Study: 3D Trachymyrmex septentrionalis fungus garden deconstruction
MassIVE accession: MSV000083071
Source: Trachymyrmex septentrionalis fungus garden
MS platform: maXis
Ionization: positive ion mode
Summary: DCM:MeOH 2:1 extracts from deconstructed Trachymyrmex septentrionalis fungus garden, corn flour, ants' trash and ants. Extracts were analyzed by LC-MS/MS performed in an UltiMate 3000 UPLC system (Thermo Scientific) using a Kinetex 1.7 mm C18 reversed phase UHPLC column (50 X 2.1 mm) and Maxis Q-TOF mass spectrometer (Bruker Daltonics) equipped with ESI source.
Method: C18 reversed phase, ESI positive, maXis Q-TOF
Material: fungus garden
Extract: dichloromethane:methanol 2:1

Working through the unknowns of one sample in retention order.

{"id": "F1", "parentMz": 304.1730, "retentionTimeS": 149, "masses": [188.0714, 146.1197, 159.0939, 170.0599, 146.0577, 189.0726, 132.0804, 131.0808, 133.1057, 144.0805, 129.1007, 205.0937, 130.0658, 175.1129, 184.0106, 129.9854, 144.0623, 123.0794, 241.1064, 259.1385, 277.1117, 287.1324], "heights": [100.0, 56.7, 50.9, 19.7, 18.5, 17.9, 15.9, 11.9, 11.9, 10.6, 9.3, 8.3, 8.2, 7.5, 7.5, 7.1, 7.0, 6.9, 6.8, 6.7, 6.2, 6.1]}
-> Small ions: 130.0658 C9H8N+.

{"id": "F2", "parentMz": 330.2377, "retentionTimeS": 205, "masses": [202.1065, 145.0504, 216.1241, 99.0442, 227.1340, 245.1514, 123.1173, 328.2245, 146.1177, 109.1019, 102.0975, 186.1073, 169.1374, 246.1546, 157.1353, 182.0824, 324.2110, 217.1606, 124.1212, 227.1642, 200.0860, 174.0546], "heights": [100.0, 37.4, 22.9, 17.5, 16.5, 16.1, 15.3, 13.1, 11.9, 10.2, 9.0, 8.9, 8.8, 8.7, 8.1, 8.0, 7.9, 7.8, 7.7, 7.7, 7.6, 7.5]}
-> Small ions: 123.1173 C9H15+, 109.1019 C8H13+.

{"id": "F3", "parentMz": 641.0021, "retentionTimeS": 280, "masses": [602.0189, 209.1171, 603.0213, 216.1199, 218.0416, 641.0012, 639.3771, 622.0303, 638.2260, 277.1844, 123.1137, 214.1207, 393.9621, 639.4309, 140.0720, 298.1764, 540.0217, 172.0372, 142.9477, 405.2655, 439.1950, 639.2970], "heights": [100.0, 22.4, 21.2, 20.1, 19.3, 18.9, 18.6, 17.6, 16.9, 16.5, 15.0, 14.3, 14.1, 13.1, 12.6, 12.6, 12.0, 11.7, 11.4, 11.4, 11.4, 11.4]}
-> Small ions: 140.0720 C7H10NO2+.

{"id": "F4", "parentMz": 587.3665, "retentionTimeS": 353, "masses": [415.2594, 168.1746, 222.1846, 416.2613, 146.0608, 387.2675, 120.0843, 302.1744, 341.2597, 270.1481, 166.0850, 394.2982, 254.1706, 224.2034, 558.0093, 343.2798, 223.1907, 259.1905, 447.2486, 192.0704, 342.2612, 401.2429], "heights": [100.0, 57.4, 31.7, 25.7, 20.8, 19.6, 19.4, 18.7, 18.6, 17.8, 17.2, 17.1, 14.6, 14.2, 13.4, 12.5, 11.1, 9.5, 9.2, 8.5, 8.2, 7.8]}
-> Small ions: 168.1746 C11H22N+.

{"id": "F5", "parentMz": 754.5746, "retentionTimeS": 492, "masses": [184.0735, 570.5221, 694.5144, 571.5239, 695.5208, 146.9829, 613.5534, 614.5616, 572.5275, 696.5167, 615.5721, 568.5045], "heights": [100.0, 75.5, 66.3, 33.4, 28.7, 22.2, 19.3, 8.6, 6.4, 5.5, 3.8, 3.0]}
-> Ion formula probably C43H81NO7P+.

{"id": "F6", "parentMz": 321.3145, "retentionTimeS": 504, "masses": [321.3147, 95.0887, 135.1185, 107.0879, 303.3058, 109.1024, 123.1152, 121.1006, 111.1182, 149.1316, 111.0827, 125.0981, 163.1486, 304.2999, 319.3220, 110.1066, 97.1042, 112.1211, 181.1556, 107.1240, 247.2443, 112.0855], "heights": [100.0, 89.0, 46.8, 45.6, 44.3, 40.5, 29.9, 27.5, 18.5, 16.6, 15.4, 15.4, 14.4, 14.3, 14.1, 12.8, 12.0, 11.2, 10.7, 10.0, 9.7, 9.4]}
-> Ion formula C22H41O+; adduct and structure open. Some main peaks are unassigned, so the spectrum may be mixed.

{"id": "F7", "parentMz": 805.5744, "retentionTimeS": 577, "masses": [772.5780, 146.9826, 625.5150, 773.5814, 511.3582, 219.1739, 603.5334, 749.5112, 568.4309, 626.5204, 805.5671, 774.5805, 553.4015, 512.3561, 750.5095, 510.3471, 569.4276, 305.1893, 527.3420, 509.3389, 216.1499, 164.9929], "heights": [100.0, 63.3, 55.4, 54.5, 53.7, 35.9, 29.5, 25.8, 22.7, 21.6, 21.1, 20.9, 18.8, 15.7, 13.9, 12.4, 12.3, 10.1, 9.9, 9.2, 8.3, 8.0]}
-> Precursor loses C6H12O6 to 625.5150.

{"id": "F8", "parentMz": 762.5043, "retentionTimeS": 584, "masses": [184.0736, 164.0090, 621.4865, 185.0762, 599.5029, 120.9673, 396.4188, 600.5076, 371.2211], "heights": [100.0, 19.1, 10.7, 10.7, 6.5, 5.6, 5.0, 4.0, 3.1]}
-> Ion formula probably C41H74NNaO8P+. Class: Glycerophospholipids. Confidence 0.74.
Assigned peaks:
  164.0090 C2H8NNaO4P+
  396.4188 C26H54NO+
  621.4865 C39H66NaO4+

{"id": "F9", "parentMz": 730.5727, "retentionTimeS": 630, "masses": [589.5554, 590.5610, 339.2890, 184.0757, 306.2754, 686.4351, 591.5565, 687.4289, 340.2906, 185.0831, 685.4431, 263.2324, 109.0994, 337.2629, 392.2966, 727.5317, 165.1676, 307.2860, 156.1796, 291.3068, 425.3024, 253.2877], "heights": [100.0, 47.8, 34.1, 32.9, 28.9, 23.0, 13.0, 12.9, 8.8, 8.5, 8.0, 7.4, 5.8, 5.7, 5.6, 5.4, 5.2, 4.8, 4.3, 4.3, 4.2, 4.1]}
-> Ion formula C41H81NO7P+; adduct and structure open. Class: Glycerophospholipids. This scan alone may not settle the call. Confidence 0.93.
Assigned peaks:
  184.0757 C12H10NO+
  291.3068 C21H39+
  339.2890 C21H39O3+
  392.2966 C27H38NO+
  425.3024 C21H46O6P+
  589.5554 C39H73O3+

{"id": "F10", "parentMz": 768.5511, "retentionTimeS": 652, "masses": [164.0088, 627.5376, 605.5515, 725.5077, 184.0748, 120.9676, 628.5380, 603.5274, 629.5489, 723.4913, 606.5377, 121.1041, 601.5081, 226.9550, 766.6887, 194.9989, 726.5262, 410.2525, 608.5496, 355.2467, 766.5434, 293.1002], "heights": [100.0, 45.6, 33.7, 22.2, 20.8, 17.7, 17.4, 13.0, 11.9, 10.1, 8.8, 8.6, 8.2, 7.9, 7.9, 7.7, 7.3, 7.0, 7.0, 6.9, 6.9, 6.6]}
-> Ion formula probably C43H79NO8P+.
